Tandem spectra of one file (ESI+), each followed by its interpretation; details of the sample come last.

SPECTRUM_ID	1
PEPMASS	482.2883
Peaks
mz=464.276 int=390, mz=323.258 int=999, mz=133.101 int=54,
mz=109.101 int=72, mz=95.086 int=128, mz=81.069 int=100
A weak lead: LPE 17:1;O, C22H44NO8P, [M+H]+. It comes off at 10.0 min.
Peak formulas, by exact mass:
- 464.276 C22H43NO7P+
- 323.258 C20H35O3+
- 133.101 C10H13+
- 109.101 C8H13+
- 95.086 C7H11+
- 81.069 C6H9+

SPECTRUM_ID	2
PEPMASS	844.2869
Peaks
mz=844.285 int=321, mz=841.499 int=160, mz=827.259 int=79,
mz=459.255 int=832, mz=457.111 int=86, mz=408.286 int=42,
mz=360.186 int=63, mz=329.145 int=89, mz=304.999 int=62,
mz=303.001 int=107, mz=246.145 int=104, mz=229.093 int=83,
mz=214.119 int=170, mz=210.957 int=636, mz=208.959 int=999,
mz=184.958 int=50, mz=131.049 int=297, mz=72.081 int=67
[M+H]+ of C38H50BrN7O10; a weak lead is Philipimycin, CCC(C)C1NC(=O)C(CC(N)=O)NC(=O)C(CC(N)=O)NC(=O)C(C(C)C)NC(=O)C(NC(=O)C=CC=CC=CC=Cc2ccc(O)c(Br)c2)C(C)OC1=O or something close to it. Likely class: Peptidomimetics. It comes off at 10.1 min.
Candidates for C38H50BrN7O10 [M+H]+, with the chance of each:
- Philipimycin, CCC(C)C1NC(=O)C(CC(N)=O)NC(=O)C(CC(N)=O)NC(=O)C(C(C)C)NC(=O)C(NC(=O)C=CC=CC=CC=Cc2ccc(O)c(Br)c2)C(C)OC1=O (0.14)
- Bromoalterochromide A', CC(C)CC1NC(=O)C(CC(N)=O)NC(=O)C(CC(N)=O)NC(=O)C(C(C)C)NC(=O)C(NC(=O)C=CC=CC=CC=Cc2ccc(O)c(Br)c2)C(C)OC1=O (0.11)
- not listed (0.75)
Peak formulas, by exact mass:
- 844.285 C38H51BrN7O10+ (precursor)
- 827.259 C38H48BrN6O10+
- 214.119 C9H16N3O3+
- 208.959 C9H6BrO+
- 131.049 C9H7O+
- 72.081 C4H10N+

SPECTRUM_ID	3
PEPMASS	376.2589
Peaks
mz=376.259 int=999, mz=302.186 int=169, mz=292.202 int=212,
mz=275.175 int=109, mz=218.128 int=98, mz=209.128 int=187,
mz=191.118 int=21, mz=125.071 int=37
Tentatively CC(C)(C)C(=O)Nc1cc(NC(=O)C(C)(C)C)cc(NC(=O)C(C)(C)C)c1 (C21H33N3O3, [M+H]+). Likely class: Benzene and substituted derivatives. It comes off at 10.5 min.
Candidates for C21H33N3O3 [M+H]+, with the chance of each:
- CC(C)(C)C(=O)Nc1cc(NC(=O)C(C)(C)C)cc(NC(=O)C(C)(C)C)c1 (0.69)
- not listed (0.31)
Peak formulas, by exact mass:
- 376.259 C21H34N3O3+ (precursor)
- 302.186 C17H24N3O2+
- 292.202 C16H26N3O2+
- 275.175 C16H23N2O2+
- 218.128 C12H16N3O+
- 209.128 C11H17N2O2+
- 191.118 C11H15N2O+
- 125.071 C6H9N2O+

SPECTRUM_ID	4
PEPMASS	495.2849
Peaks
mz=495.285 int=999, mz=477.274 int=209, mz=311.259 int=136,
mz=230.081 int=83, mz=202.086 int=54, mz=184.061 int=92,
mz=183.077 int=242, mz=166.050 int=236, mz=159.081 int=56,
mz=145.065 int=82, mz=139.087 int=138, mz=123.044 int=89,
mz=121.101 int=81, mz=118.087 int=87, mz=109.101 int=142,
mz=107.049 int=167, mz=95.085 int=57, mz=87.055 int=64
Likely formula C29H38N2O5 ([M+H]+, ion C29H39N2O5+). It comes off at 10.6 min.
Candidates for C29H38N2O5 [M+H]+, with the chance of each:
- Ikarugamycin epoxide, CCC1C(C)CC2C3CC4C=CC(O)=C5C(=O)NC(CCCNC(=O)C=CCC4C3C3OC3C12)C5=O (0.38)
- Xanthobaccin C, CCC1CC2CC3C4CC=CC(=O)NCCCC5NC(=O)C(=C5O)C(=O)C=CC4CC(=O)C3C2C1C (0.11)
- not listed (0.51)
Peak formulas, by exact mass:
- 495.285 C29H39N2O5+ (precursor)
- 477.274 C29H37N2O4+
- 230.081 C13H12NO3+
- 202.086 C12H12NO2+
- 184.061 C8H10NO4+
- 183.077 C8H11N2O3+
- 166.050 C8H8NO3+
- 159.081 C11H11O+
- 145.065 C10H9O+
- 139.087 C7H11N2O+
- 123.044 C7H7O2+
- 121.101 C9H13+
- 118.087 C5H12NO2+
- 109.101 C8H13+
- 107.049 C7H7O+
- 95.085 C7H11+
- 87.055 C3H7N2O+

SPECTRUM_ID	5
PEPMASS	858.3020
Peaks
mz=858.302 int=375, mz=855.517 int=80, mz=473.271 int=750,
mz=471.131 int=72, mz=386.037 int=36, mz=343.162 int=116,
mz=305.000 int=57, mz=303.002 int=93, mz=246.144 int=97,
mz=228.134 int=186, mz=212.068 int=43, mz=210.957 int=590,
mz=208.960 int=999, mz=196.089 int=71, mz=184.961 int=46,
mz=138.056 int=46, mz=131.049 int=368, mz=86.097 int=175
Likely formula C39H52BrN7O10 ([M+H]+, ion C39H53BrN7O10+). It comes off at 10.7 min.
Candidates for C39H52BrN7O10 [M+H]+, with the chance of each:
- CCC(C)C1NC(=O)C(NC(=O)C=CC=CC=CC=Cc2ccc(O)c(Br)c2)C(C)OC(=O)C(CC(C)C)NC(=O)C(CC(N)=O)NC(=O)C(CC(N)=O)NC1=O (in silico) (0.08)
- CCC(C)C1NC(=O)C(NC(=O)C=CC=CC=CC=Cc2ccc(O)c(Br)c2)C(C)OC(=O)C(C(C)CC)NC(=O)C(CC(N)=O)NC(=O)C(CC(N)=O)NC1=O (in silico) (0.06)
- not listed (0.86)
Peak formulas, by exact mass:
- 858.302 C39H53BrN7O10+ (precursor)
- 246.144 C10H20N3O4+
- 228.134 C10H18N3O3+
- 212.068 C9H6N7+
- 208.960 C9H6BrO+
- 184.961 C7H6BrO+
- 138.056 C7H8NO2+
- 131.049 C9H7O+
- 86.097 C5H12N+

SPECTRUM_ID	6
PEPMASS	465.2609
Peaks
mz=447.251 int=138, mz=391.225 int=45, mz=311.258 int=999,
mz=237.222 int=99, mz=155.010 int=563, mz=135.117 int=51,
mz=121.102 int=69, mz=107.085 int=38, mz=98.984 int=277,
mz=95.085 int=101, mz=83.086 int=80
A weak lead: LPG 16:1, C22H43O9P, [M+H-H2O]+. It comes off at 10.8 min.
Peak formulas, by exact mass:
- 447.251 C22H40O7P+
- 391.225 C19H36O6P+
- 311.258 C19H35O3+
- 237.222 C16H29O+
- 155.010 C3H8O5P+
- 135.117 C10H15+
- 121.102 C9H13+
- 98.984 H4O4P+
- 95.085 C7H11+
- 83.086 C6H11+

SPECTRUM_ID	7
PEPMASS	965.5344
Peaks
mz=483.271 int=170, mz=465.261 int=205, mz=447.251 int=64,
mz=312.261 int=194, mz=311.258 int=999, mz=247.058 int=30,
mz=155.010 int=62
Tentative composition C44H87O18P2+. Likely class: Glycerophospholipids. It comes off at 10.8 min.
Peak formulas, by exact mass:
- 311.258 C19H35O3+
- 155.010 C3H8O5P+

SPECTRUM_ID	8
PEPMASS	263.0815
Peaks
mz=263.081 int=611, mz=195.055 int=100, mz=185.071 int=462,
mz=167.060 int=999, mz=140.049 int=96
Tentatively furan-2-yl(9H-pyrido[3,4-b]indol-1-yl)methanone, O=C(c1ccco1)c1nccc2c1[nH]c1ccccc12 (C16H10N2O2, [M+H]+). It comes off at 11.2 min.
Candidates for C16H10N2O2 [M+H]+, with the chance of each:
- furan-2-yl(9H-pyrido[3,4-b]indol-1-yl)methanone, O=C(c1ccco1)c1nccc2c1[nH]c1ccccc12 (0.65)
- furan-2-yl(pyrrolo[1,2-a]quinoxalin-4-yl)methanone, O=C(c1ccco1)c1nc2ccccc2n2cccc12 (0.03)
- not listed (0.32)
Peak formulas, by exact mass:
- 263.081 C16H11N2O2+ (precursor)
- 195.055 C12H7N2O+
- 167.060 C11H7N2+
- 140.049 C10H6N+

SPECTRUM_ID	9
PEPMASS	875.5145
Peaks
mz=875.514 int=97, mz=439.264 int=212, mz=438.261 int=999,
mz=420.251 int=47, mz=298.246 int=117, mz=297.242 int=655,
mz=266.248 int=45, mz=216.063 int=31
Tentative composition C40H81N2O14P2+. Likely class: Glycerophospholipids. It comes off at 11.3 min.
Peak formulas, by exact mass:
- 875.514 C40H81N2O14P2+ (precursor)
- 297.242 C18H33O3+
- 266.248 C17H32NO+

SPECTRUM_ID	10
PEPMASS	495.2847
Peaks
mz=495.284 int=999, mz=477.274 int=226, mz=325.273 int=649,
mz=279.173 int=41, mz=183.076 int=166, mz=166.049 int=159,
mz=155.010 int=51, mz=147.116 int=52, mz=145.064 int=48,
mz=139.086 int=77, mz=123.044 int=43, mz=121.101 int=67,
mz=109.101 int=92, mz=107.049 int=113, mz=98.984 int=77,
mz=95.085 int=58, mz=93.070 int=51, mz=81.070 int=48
Likely formula C29H38N2O5 ([M+H]+, ion C29H39N2O5+). It comes off at 11.8 min.
Candidates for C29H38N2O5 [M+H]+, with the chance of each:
- Ikarugamycin epoxide, CCC1C(C)CC2C3CC4C=CC(O)=C5C(=O)NC(CCCNC(=O)C=CCC4C3C3OC3C12)C5=O (0.12)
- Xanthobaccin C, CCC1CC2CC3C4CC=CC(=O)NCCCC5NC(=O)C(=C5O)C(=O)C=CC4CC(=O)C3C2C1C (0.07)
- not listed (0.81)
Peak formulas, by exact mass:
- 495.284 C29H39N2O5+ (precursor)
- 477.274 C29H37N2O4+
- 279.173 C20H23O+
- 183.076 C8H11N2O3+
- 166.049 C8H8NO3+
- 147.116 C11H15+
- 145.064 C10H9O+
- 139.086 C7H11N2O+
- 123.044 C7H7O2+
- 121.101 C9H13+
- 109.101 C8H13+
- 107.049 C7H7O+
- 95.085 C7H11+
- 93.070 C7H9+
- 81.070 C6H9+

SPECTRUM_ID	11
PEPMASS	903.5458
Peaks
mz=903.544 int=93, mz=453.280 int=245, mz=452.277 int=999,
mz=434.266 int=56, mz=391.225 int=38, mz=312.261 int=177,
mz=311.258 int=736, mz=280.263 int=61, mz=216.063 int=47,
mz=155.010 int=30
Tentative composition C42H85N2O14P2+. Likely class: Glycerophospholipids. It comes off at 11.9 min.
Peak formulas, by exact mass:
- 903.544 C42H85N2O14P2+ (precursor)
- 311.258 C19H35O3+
- 280.263 C18H34NO+
- 216.063 C5H15NO6P+

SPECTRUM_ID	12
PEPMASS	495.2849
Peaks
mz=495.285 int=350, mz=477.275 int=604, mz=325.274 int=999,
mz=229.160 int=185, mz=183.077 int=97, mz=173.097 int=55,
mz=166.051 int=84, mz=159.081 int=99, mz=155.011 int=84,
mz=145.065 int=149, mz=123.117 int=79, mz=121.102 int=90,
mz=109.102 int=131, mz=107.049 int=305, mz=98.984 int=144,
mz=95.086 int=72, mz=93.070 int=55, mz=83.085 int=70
Likely formula C29H38N2O5 ([M+H]+, ion C29H39N2O5+). It comes off at 12.2 min.
Candidates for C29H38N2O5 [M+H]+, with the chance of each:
- Ikarugamycin epoxide, CCC1C(C)CC2C3CC4C=CC(O)=C5C(=O)NC(CCCNC(=O)C=CCC4C3C3OC3C12)C5=O (0.21)
- 10-epi-xanthobaccin C, CCC1CC2CC3C4CC=CC(=O)NCCCC5NC(=O)C(=C(O)C=CC4CC(=O)C3C2C1C)C5=O (0.04)
- pactamide D, CCC1=CC2CC3C4CC=CC(=O)NCCCC5NC(=O)C(=C5O)C(=O)C=CC4CCC3C2C1CO (0.03)
- not listed (0.72)
Peak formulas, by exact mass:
- 495.285 C29H39N2O5+ (precursor)
- 477.275 C29H37N2O4+
- 229.160 C16H21O+
- 183.077 C8H11N2O3+
- 173.097 C12H13O+
- 166.051 C8H8NO3+
- 159.081 C11H11O+
- 145.065 C10H9O+
- 123.117 C9H15+
- 121.102 C9H13+
- 109.102 C8H13+
- 107.049 C7H7O+
- 95.086 C7H11+
- 93.070 C7H9+
- 83.085 C6H11+

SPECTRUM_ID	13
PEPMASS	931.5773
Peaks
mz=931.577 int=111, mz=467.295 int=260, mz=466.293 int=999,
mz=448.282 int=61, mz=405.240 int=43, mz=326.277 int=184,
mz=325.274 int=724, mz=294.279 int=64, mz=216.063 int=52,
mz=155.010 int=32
Tentative composition C44H89N2O14P2+. Likely class: Glycerophospholipids. It comes off at 12.5 min.
Peak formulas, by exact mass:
- 931.577 C44H89N2O14P2+ (precursor)
- 325.274 C20H37O3+
- 294.279 C19H36NO+
- 216.063 C5H15NO6P+

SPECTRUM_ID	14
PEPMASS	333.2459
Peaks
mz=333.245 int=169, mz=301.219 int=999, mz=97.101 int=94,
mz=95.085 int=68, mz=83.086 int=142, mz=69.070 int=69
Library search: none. Candidate ion formulas, none certain: C18H37O3S+ 0.85. Top candidate: [M+H]+ of C18H36O3S. Under C18H37O3S+: main product ions: 301.219 C17H33O2S+, 97.101 C7H13+, 95.085 C7H11+, 83.086 C6H11+, 69.070 C5H9+. Precursor loses CH4O to 301.219. It comes off at 13.6 min.

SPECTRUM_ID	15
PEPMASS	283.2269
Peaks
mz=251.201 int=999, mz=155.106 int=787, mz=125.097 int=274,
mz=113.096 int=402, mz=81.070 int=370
Tentative composition C17H31O3+. It comes off at 14.3 min.
Candidates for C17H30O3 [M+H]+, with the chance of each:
- 3-oxo-2-pentylcyclopentane-1-hexanoic acid methyl ester, CCCCCC1C(=O)CCC1CCCCCC(=O)OC (0.35)
- 1-[4-(1-methoxycyclohexyl)oxybutoxy]cyclohexene, COC1(OCCCCOC2=CCCCC2)CCCCC1 (0.05)
- COC1(OOC2(C)CCC3CC2C3(C)C)CCCCC1 (0.04)
- not listed (0.56)
Peak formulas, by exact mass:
- 251.201 C16H27O2+
- 155.106 C9H15O2+
- 113.096 C7H13O+
- 81.070 C6H9+

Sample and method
Source: Pseudoalteromonas
MS platform: impact II
Run details: medium: agar; extract: Lyophilized; strain: DL2-H6
Dataset: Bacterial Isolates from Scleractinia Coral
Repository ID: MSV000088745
